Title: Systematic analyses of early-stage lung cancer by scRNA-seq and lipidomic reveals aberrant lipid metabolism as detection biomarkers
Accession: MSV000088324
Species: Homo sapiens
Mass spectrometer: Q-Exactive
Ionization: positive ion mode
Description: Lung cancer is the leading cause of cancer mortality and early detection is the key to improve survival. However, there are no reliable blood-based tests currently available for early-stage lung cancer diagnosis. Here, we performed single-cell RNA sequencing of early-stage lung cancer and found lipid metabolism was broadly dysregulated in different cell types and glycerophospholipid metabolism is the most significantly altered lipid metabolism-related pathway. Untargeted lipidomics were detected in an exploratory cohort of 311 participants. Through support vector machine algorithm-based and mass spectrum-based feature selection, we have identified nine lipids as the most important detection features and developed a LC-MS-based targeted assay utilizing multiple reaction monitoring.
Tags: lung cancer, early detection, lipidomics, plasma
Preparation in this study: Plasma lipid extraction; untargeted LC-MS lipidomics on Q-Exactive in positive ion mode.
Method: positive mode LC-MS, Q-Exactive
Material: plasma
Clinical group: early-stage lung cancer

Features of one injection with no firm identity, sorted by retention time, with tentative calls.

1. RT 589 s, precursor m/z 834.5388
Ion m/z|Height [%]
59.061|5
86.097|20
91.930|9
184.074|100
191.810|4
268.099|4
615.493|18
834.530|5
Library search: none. No formula scored well. By mass alone: 86.097 C5H12N+, 59.061 C2H7N2+.

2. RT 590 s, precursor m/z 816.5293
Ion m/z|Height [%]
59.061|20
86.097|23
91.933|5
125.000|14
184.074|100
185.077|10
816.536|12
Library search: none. No formula scored well. By mass alone: 86.097 C5H12N+, 59.061 C2H7N2+.

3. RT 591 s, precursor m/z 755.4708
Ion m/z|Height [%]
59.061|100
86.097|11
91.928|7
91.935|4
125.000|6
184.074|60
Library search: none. No formula scored well. By mass alone: 86.097 C5H12N+, 59.061 C2H7N2+.

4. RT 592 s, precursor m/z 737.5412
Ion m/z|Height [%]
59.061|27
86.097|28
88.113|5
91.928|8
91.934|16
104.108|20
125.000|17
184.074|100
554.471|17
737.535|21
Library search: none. No formula scored well. By mass alone: 104.108 C5H14NO+, 86.097 C5H12N+, 59.061 C2H7N2+. Possible markers: 104.108 (choline).

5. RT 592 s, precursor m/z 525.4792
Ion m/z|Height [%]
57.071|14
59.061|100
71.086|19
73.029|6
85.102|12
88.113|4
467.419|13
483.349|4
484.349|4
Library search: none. Ranked ion formulas (unconfirmed): C35H61N2O+ (55% of fragment height). If right, neutral C35H60N2O, [M+H]+. If C35H61N2O+: fragment formulas: 88.113 C5H14N+, 85.102 C6H13+, 71.086 C5H11+, 59.061 C2H7N2+, 57.071 C4H9+.

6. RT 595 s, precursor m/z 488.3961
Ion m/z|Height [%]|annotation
57.071|62|C4H9+
59.061|19|
73.029|8|C3H5O2+
91.931|44|
109.102|19|C8H13+
127.112|52|C8H15O+
212.868|5|
327.254|100|C19H35O4+ (loss of C8H19NO2)
328.257|11|
381.888|5|
Ion formula probably C27H54NO6+.

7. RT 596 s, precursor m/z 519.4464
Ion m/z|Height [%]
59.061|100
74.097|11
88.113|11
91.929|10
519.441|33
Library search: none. No formula scored well. By mass alone: 88.113 C5H14N+, 74.097 C4H12N+, 59.061 C2H7N2+.

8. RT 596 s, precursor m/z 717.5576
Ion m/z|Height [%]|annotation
86.097|19|C5H12N+
91.930|24|
125.000|6|
184.074|100|C5H15NO4P+
717.551|5|precursor
Ion formula probably C39H78N2O7P+.

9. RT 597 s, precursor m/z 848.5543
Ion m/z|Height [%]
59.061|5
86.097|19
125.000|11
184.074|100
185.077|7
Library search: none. No formula scored well. By mass alone: 86.097 C5H12N+, 59.061 C2H7N2+.

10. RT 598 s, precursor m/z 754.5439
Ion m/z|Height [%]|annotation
59.061|50|
86.097|18|C5H12N+
125.000|9|C2H6O4P+
184.074|100|C5H15NO4P+
754.535|6|precursor
Tentatively the lipid PC 34:4 (C42H76NO8P, [M+H]+).

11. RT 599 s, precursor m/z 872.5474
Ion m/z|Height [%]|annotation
86.097|24|C5H12N+
91.931|5|
125.000|11|
184.074|100|
872.546|11|precursor
Ion formula probably C47H80NNaO10P+. Another ion of the same compound would help confirm this.

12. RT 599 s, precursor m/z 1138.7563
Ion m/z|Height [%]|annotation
91.929|25|
107.050|42|C7H7O+
149.060|22|C9H9O2+
163.112|78|C11H15O+
219.175|100|C15H23O+
563.227|45|
619.292|38|
675.355|32|C40H51O9+
731.415|38|C44H59O9+
1138.762|40|precursor
Ion formula probably C69H104NO12+.
Ranked candidates for C69H100O12 [M+NH4]+: CC(C)(C)c1cc(CCC(=O)OCC(COC(=O)CCc2cc(C(C)(C)C)c(O)c(C(C)(C)C)c2)(COC(=O)CCc2cc(C(C)(C)C)c(O)c(C(C)(C)C)c2)COC(=O)CCc2cc(C(C)(C)C)c(O)c(C(C)(C)C)c2)ccc1O (23%) | CC(C)(C)c1cc(CCC(=O)OC(OC(=O)CCc2cc(C(C)(C)C)c(O)c(C(C)(C)C)c2)(OC(=O)CCc2cc(C(C)(C)C)c(O)c(C(C)(C)C)c2)OC(=O)CCc2cc(C(C)(C)C)c(O)c(C(C)(C)C)c2)cc(C(C)(C)C)c1O (8%) | none of these (69%)

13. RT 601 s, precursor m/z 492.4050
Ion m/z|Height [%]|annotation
59.061|31|
60.082|7|C3H10N+
88.113|13|C5H14N+
91.933|9|
102.128|100|C6H16N+
Ion formula probably C30H54NO4+.

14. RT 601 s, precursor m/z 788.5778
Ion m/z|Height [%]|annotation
59.061|28|
73.029|5|C3H5O2+
86.097|16|C5H12N+
184.074|100|C5H15NO4P+
756.551|5|C42H79NO8P+ (loss of CH4O)
Ion formula probably C43H83NO9P+.

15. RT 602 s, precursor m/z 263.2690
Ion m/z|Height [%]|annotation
86.097|16|C5H12N+ (loss of C9H23NO2)
132.139|100|C7H18NO+ (loss of C7H17NO)
133.142|6|
219.175|14|
Ion formula probably C14H35N2O2+.

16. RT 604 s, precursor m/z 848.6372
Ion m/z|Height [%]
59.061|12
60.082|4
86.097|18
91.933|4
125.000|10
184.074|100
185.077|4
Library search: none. No formula scored well. By mass alone: 86.097 C5H12N+, 59.061 C2H7N2+.

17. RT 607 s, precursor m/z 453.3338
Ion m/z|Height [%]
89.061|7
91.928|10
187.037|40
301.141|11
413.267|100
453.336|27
Ion formula probably C28H46NaO3+. Another ion of the same compound would help confirm this. Much of the strong signal is not assigned to this ion.

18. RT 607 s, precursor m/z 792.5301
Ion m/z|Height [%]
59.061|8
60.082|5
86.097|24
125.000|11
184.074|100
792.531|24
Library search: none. No formula scored well. By mass alone: 86.097 C5H12N+, 59.061 C2H7N2+.

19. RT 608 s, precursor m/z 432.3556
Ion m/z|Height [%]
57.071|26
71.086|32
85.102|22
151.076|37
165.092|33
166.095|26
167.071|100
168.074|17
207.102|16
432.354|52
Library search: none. No formula scored well. By mass alone: 85.102 C6H13+, 71.086 C5H11+, 57.071 C4H9+.

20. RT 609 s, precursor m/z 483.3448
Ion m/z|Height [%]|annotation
57.071|54|C4H9+
59.061|18|
71.086|70|C5H11+
85.102|43|C6H13+
91.933|20|
101.060|32|C5H9O2+
111.045|28|C6H7O2+
129.055|38|C6H9O3+
147.065|22|C6H11O4+
483.347|100|precursor
Tentatively 2-O-(8-methylnonyl) 1-O-undecyl benzene-1,2-dicarboxylate, CCCCCCCCCCCOC(=O)c1ccccc1C(=O)OCCCCCCCC(C)C or a related isomer (C29H48O4, [M+Na]+). Another ion of the same compound would help confirm this.

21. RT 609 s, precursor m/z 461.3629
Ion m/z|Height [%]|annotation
57.071|44|C4H9+
59.061|100|
71.086|48|C5H11+
85.102|53|C6H13+
91.927|5|
91.933|22|
99.118|5|C7H15+
149.024|59|C8H5O3+
The ion is C29H49O4+. Likely class: Benzene and substituted derivatives.

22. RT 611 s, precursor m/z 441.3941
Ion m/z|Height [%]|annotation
57.071|30|C4H9+
59.061|100|
71.086|34|C5H11+
85.102|10|C6H13+
91.932|37|
101.060|31|C5H9O2+
111.045|18|C6H7O2+
129.055|29|C6H9O3+
147.065|19|C6H11O4+
366.795|6|
C27H53O4+; most likely C27H52O4 as [M+H]+. No structure assigned.
Ranked candidates for C27H52O4 [M+H]+: CCCCCCCCCCCCCOC(=O)CCCCC(=O)OCCCCCCCC (in silico) (14%) | none of these (86%)

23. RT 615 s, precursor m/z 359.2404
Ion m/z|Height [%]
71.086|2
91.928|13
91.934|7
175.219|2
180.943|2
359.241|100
The ion is C17H36NaO6+. Another ion of the same compound would help confirm this.

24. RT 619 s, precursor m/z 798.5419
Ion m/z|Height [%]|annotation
86.097|17|C5H12N+
125.000|10|
184.074|100|
798.545|11|precursor
Tentatively the lipid PC 34:1 (C42H82NO8P, [M+K]+). Another ion of the same compound would help confirm this.

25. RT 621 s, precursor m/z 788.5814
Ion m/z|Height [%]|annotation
86.097|18|C5H12N+
91.932|7|
125.000|11|C2H6O4P+
184.074|100|C5H15NO4P+
788.576|5|precursor
Ion formula probably C43H83NO9P+.

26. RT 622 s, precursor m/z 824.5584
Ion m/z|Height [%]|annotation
86.097|17|C5H12N+
125.000|11|
184.074|100|
756.559|5|
Tentatively the lipid PC 36:2 (C44H84NO8P, [M+K]+). Another ion of the same compound would help confirm this.

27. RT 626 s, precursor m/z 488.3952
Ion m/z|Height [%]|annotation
57.071|56|C4H9+
59.061|52|
73.029|6|C3H5O2+
91.930|10|
95.964|6|
102.128|6|
109.102|7|C8H13+
127.112|35|C8H15O+
327.254|100|C19H35O4+ (loss of C8H19NO2)
328.257|7|
Ion formula probably C27H54NO6+.

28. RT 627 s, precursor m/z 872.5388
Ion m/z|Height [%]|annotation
86.097|24|C5H12N+
91.932|11|
125.001|11|
184.074|100|
872.531|16|
Ion formula probably C47H80NNaO10P+. Another ion of the same compound would help confirm this.

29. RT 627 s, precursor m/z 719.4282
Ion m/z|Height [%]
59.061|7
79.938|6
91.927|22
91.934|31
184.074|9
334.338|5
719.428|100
Ion formula probably C42H64KO7+. Another ion of the same compound would help confirm this.

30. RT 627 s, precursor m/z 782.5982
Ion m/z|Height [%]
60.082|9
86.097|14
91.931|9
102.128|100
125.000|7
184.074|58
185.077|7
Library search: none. No formula scored well. By mass alone: 102.128 C6H16N+, 86.097 C5H12N+, 60.082 C3H10N+.

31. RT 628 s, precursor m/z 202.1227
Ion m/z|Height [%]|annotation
174.092|43|C11H12NO+ (loss of C2H4)
175.095|3|
202.123|100|precursor
[M+H]+ of C13H15NO; best candidate, uncertain: 6-ethoxy-2,4-dimethylquinoline, CCOc1ccc2nc(C)cc(C)c2c1.
Ranked candidates for C13H15NO [M+H]+: 6-ethoxy-2,4-dimethylquinoline, CCOc1ccc2nc(C)cc(C)c2c1 (66%) | none of these (34%)

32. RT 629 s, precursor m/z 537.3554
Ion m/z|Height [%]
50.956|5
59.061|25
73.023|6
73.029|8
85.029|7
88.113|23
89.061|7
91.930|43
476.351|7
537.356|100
Ion formula probably C29H54KO6+. Another ion of the same compound would help confirm this.

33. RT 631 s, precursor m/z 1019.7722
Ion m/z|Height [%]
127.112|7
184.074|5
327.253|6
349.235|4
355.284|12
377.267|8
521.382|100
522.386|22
The ion is C58H108NaO12+. Much of the strong signal is not assigned to this ion.

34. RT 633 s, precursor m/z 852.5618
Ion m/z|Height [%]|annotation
67.055|14|C5H7+
69.071|10|C5H9+
81.071|21|C6H9+
86.097|18|
95.086|19|C7H11+
125.000|11|C2H6O4P+
184.074|100|C5H15NO4P+
185.077|10|
575.504|78|C37H67O4+
576.507|23|
The ion is C43H83NO13P+. Likely class: Glycerophospholipids. This scan alone may not settle the call.
